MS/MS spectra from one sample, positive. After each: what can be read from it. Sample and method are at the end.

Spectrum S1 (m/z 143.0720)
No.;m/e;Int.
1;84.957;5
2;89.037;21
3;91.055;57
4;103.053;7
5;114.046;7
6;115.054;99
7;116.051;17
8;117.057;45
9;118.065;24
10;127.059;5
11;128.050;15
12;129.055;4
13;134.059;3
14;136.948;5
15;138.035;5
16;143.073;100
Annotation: Small ions: 128.050 C9H6N+, 115.054 C9H7+, 103.053 C8H7+, 91.055 C7H7+. Possible markers: 91.055 (benzyl or tropylium). No formula scored well. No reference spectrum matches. Retention 2.1 min.

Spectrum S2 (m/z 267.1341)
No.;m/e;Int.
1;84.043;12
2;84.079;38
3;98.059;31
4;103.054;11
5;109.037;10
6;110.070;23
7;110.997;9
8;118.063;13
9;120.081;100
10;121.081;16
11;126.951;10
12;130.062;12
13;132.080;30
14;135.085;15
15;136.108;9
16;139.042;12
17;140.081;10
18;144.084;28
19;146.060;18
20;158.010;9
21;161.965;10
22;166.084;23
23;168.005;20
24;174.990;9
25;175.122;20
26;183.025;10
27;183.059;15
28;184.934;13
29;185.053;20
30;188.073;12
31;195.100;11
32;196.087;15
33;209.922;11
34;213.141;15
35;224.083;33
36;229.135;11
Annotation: Likely formula C13H18N2O4 ([M+H]+, ion C13H19N2O4+). Retention 2.1 min.

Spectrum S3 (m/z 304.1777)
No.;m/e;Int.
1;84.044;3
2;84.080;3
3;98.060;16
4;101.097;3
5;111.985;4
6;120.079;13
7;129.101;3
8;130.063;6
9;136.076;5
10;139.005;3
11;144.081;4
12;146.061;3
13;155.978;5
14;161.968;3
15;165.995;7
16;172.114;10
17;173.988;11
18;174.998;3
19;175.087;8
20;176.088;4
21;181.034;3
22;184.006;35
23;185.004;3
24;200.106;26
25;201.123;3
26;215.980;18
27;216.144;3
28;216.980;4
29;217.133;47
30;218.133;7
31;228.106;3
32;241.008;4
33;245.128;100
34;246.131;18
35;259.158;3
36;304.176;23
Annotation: Likely formula C15H21N5O2 ([M+H]+, ion C15H22N5O2+). Confidence 0.74. Retention 2.2 min.
Fragment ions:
  98.060 C5H8NO+
  136.076 C8H10NO+
  144.081 C10H10N+
  175.087 C10H11N2O+
  217.133 C13H17N2O+
  245.128 C14H17N2O2+
  304.176 C15H22N5O2+ precursor
Structure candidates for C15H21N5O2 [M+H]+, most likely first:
  N=C(N)NCCCC1NC(=O)C(Cc2ccccc2)NC1=O, p=48%
  not listed, p=52%

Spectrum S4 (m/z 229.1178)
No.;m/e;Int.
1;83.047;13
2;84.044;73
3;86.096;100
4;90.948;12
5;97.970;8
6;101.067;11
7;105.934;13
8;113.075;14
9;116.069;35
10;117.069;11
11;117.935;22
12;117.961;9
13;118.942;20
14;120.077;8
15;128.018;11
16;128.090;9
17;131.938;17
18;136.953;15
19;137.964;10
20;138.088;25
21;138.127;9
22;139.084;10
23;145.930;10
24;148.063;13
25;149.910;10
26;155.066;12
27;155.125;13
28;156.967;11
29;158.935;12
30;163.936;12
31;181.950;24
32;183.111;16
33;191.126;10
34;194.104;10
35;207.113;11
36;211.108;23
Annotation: Ion formula probably C10H17N2O4+. Retention 2.2 min.

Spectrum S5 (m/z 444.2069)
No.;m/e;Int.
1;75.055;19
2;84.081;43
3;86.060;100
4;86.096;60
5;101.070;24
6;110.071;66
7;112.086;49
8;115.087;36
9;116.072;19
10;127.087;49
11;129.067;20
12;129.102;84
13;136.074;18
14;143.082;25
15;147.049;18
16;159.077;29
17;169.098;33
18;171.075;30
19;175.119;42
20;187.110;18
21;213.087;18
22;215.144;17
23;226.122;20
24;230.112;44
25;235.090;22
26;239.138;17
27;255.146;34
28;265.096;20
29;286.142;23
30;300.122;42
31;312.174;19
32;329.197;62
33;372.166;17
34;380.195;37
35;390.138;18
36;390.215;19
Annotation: Small ions: 171.075 C7H11N2O3+, 129.102 C6H13N2O+, 127.087 C6H11N2O+, 115.087 C5H11N2O+, 112.086 C5H10N3+, 101.070 C4H9N2O+, 86.096 C5H12N+, 86.060 C4H8NO+, 84.081 C5H10N+, 75.055 C2H7N2O+. Possible markers: 86.096 (leucine or isoleucine immonium), 84.081 (lysine or pipecolate immonium). Candidate ion formulas, none certain: C22H30N5O3S+ (score 0.12, explains 96%). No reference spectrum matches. Retention 2.2 min.

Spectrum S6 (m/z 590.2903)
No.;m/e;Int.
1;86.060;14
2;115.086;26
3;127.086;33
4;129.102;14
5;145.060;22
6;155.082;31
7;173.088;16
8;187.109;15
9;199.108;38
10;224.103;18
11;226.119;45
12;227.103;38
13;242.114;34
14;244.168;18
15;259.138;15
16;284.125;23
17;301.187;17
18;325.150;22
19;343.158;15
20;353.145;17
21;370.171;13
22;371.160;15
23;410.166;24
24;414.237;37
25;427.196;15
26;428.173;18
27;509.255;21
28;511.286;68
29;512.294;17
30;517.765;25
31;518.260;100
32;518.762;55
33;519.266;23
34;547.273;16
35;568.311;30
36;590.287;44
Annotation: Small ions: 129.102 C6H13N2O+, 115.086 C5H11N2O+, 86.060 C4H8NO+. No formula scored well. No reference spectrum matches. Retention 2.2 min.

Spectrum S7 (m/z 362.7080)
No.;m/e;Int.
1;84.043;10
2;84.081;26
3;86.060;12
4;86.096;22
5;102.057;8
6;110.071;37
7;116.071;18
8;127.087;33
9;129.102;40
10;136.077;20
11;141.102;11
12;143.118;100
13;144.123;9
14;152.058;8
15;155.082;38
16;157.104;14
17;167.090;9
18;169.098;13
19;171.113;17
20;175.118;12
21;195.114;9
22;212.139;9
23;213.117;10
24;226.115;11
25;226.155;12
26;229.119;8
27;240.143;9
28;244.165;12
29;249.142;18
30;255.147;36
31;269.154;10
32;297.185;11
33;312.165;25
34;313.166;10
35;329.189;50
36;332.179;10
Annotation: Small ions: 143.118 C7H15N2O+, 127.087 C6H11N2O+, 116.071 C5H10NO2+, 110.071 C5H8N3+, 86.096 C5H12N+, 86.060 C4H8NO+, 84.081 C5H10N+. Possible markers: 110.071 (histidine immonium), 86.096 (leucine or isoleucine immonium), 84.081 (lysine or pipecolate immonium). No formula scored well. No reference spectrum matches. Retention 2.3 min.

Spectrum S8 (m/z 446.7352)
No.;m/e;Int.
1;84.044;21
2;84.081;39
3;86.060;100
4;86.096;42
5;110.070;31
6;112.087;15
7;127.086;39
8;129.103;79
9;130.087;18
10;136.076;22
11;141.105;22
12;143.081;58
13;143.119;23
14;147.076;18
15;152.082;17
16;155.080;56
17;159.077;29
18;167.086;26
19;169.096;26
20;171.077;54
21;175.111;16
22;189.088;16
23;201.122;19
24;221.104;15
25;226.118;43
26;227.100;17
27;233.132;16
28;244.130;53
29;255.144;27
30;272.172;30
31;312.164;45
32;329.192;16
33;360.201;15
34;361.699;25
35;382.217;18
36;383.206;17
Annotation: Small ions: 143.081 C6H11N2O2+, 136.076 C8H10NO+, 129.103 C6H13N2O+, 112.087 C5H10N3+, 110.070 C5H8N3+, 86.096 C5H12N+, 86.060 C4H8NO+, 84.081 C5H10N+, 84.044 C4H6NO+. Possible markers: 136.076 (tyrosine immonium), 110.070 (histidine immonium), 86.096 (leucine or isoleucine immonium). No formula scored well. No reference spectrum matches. Retention 2.3 min.

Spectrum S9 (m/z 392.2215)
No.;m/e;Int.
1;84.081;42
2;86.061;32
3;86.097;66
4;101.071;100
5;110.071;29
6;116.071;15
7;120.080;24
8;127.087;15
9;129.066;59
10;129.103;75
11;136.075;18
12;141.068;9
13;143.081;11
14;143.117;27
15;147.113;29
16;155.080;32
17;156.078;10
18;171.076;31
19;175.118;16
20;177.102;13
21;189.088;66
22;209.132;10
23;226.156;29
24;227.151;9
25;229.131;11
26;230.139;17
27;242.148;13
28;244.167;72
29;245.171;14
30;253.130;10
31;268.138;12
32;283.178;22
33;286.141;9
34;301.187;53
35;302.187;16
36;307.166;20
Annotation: Small ions: 171.076 C7H11N2O3+, 147.113 C6H15N2O2+, 129.103 C6H13N2O+, 127.087 C6H11N2O+, 120.080 C8H10N+, 116.071 C5H10NO2+, 110.071 C5H8N3+, 101.071 C4H9N2O+, 86.097 C5H12N+, 84.081 C5H10N+. Possible markers: 120.080 (phenylalanine immonium), 110.071 (histidine immonium), 86.097 (leucine or isoleucine immonium). Candidate ion formulas, none certain: C17H34N3O5S+ (score 0.12, explains 87%). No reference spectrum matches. Retention 2.3 min.

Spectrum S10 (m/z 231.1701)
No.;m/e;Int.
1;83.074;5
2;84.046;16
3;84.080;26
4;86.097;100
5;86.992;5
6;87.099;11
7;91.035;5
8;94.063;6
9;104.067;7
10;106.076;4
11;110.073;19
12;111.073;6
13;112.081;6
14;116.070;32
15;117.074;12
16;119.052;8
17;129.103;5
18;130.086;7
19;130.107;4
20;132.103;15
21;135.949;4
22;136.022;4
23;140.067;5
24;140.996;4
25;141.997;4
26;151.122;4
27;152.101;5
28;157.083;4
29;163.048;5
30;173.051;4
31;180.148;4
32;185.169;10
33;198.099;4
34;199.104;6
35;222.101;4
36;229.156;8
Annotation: Likely formula C11H22N2O3 ([M+H]+, ion C11H23N2O3+). Class: Carboxylic acids and derivatives. Confidence 0.82. Retention 2.3 min.
Fragment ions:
  86.097 C5H12N+
  116.070 C5H10NO2+
  130.086 C6H12NO2+

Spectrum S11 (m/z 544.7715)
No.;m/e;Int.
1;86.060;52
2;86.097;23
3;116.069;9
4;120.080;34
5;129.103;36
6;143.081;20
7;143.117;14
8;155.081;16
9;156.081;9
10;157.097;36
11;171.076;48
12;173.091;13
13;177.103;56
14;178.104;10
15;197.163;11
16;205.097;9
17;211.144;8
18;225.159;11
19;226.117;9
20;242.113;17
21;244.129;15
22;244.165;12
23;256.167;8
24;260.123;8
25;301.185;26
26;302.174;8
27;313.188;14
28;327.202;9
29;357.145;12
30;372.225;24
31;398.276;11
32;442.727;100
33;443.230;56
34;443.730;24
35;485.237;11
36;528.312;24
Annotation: Small ions: 173.091 C7H13N2O3+, 156.081 C11H10N+, 143.081 C6H11N2O2+, 129.103 C6H13N2O+, 120.080 C8H10N+, 86.097 C5H12N+, 86.060 C4H8NO+. Possible markers: 120.080 (phenylalanine immonium), 86.097 (leucine or isoleucine immonium). No formula scored well. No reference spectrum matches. Retention 2.4 min.

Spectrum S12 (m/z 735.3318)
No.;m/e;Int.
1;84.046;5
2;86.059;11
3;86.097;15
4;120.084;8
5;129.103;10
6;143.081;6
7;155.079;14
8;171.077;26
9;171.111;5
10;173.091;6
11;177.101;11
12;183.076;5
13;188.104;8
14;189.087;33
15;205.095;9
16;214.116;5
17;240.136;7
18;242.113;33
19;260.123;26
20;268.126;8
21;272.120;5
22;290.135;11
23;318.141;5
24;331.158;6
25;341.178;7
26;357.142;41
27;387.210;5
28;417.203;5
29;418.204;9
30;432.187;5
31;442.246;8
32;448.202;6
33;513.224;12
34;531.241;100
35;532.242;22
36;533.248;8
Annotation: Small ions: 143.081 C6H11N2O2+, 129.103 C6H13N2O+, 86.097 C5H12N+, 86.059 C4H8NO+. No formula scored well. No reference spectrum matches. Retention 2.4 min.

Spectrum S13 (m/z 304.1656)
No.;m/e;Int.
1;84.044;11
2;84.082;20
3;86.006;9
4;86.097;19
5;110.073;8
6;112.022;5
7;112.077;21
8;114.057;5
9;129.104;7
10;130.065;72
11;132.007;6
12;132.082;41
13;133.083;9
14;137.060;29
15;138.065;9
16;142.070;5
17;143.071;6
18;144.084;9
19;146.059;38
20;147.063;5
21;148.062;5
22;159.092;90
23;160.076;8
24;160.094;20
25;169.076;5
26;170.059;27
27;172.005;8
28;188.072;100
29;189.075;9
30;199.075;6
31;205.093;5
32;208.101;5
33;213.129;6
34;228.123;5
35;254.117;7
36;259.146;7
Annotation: Likely formula C16H21N3O3 ([M+H]+, ion C16H22N3O3+). Class: Carboxylic acids and derivatives. Confidence 0.95. Retention 2.5 min.
Fragment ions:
  84.044 C4H6NO+
  86.097 C5H12N+
  130.065 C9H8N+
  137.060 C8H9O2+
  143.071 C7H11O3+
  146.059 C9H8NO+
  159.092 C10H11N2+
  160.076 C10H10NO+
  169.076 C11H9N2+
  170.059 C11H8NO+
  199.075 C13H11O2+
Structure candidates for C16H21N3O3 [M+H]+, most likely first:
  Val-trp, CC(C)C(N)C(=O)NC(Cc1c[nH]c2ccccc12)C(=O)O, p=14%
  tryptophylvaline, CC(C)C(NC(=O)C(N)Cc1c[nH]c2ccccc12)C(=O)O, p=10%
  not listed, p=76%

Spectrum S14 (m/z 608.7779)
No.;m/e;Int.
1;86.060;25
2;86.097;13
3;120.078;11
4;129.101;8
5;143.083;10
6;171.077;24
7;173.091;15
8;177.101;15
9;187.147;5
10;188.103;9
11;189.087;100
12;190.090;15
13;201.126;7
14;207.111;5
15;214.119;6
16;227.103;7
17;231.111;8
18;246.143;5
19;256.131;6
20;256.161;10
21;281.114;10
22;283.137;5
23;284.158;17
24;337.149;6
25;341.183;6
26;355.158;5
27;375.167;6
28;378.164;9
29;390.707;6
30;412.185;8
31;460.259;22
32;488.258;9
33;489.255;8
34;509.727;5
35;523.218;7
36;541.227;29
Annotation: Small ions: 173.091 C7H13N2O3+, 86.097 C5H12N+, 86.060 C4H8NO+. No formula scored well. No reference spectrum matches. Retention 2.5 min.

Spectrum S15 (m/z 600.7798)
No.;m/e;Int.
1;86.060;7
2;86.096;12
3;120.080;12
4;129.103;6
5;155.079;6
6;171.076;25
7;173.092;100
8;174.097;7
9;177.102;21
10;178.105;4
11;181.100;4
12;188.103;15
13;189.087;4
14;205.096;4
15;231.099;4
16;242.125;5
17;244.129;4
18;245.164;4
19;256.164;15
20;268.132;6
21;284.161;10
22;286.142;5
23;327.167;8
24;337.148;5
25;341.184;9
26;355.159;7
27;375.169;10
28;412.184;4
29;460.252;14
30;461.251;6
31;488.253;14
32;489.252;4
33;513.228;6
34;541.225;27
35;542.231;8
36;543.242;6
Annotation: Small ions: 129.103 C6H13N2O+, 120.080 C8H10N+, 86.096 C5H12N+, 86.060 C4H8NO+. No formula scored well. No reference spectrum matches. Retention 2.5 min.

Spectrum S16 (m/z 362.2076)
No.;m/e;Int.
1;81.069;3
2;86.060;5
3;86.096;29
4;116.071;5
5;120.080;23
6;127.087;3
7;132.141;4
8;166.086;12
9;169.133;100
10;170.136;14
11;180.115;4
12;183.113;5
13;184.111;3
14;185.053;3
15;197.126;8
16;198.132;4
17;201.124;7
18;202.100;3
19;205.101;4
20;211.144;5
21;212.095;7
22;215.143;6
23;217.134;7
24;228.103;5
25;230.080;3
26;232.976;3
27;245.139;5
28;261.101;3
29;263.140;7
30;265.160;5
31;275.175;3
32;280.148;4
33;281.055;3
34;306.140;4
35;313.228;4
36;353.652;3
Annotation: Likely formula C19H27N3O4 ([M+H]+, ion C19H28N3O4+). Confidence 0.86. Retention 2.5 min.
Fragment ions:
  86.060 C4H8NO+
  86.096 C5H12N+
  116.071 C5H10NO2+
  120.080 C8H10N+
  166.086 C9H12NO2+
  169.133 C9H17N2O+
  183.113 C9H15N2O2+
  201.124 C9H17N2O3+
  211.144 C11H19N2O2+
  215.143 C15H19O+
  217.134 C13H17N2O+
  228.103 C14H14NO2+
  263.140 C14H19N2O3+

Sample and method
Sample origin: Oribacterium sinus
Instrument: maXis
Time: 72 h anaerobic incubation
Extract: methanol
Strain: Oribacterium sinus F0268
Medium: fecal culture medium with bile salts
Method: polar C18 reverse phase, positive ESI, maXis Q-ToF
Material: bacterial culture
Data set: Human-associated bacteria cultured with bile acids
